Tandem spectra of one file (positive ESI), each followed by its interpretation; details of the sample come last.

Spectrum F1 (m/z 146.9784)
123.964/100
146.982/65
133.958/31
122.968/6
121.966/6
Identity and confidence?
Reads as inorganic or metal-containing ion. Retention time: 611 s.

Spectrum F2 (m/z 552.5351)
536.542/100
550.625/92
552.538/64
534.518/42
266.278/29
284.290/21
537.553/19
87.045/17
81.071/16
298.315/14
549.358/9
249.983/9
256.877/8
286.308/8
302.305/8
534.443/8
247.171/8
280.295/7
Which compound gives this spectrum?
The ion is C35H70NO3+. Retention time: 623 s.

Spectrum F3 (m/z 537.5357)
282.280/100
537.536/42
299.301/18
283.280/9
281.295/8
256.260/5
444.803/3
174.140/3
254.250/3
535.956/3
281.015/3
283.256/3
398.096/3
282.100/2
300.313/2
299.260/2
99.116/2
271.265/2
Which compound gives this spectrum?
Likely formula C34H68N2O2 ([M+H]+, ion C34H69N2O2+). This scan alone may not settle the call. Retention time: 629 s.
Ranked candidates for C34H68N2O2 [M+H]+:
- N-[2-(hexadecanoylamino)ethyl]hexadecanamide, CCCCCCCCCCCCCCCC(=O)NCCNC(=O)CCCCCCCCCCCCCCC 45%
- none of these 55%

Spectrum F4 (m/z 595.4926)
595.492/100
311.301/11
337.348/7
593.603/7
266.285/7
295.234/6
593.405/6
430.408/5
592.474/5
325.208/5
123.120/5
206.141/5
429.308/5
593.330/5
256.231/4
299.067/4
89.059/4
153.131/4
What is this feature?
Tentative composition C36H67O6+. This scan alone may not settle the call. Retention time: 612 s.

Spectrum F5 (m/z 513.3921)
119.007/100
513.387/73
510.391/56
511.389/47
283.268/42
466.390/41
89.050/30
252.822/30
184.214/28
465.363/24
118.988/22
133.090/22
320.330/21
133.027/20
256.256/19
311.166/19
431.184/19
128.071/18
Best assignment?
Fragments with one fitting formula: 128.071 C6H10NO2+. Retention time: 617 s.

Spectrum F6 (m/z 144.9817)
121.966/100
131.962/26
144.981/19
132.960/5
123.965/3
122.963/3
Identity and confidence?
Reads as inorganic or metal-containing ion. Retention time: 614 s.

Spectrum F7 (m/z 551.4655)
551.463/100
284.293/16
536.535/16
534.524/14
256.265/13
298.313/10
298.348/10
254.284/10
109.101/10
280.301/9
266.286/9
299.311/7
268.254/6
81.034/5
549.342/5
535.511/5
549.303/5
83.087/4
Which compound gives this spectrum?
Fragments with one fitting formula: 109.101 C8H13+, 81.034 C5H5O+. Retention time: 621 s.

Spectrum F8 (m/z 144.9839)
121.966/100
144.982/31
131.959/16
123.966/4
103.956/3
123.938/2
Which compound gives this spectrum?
Reads as inorganic or metal-containing ion. Retention time: 624 s.

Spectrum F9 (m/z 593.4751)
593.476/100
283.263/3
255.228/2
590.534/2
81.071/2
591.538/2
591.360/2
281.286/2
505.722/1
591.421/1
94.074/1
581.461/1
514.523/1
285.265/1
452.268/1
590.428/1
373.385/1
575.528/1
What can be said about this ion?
Tentative composition C36H65O6+. This scan alone may not settle the call. Retention time: 617 s.

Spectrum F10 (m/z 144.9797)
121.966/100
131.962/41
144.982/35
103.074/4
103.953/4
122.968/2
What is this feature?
Reads as inorganic or metal-containing ion. Retention time: 623 s.

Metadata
Species: Homo sapiens
Mass spectrometer: maXis impact HD
Sample: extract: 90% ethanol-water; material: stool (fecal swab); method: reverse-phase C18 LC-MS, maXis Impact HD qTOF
Dataset: American Gut Phase 1 - Metabolomics
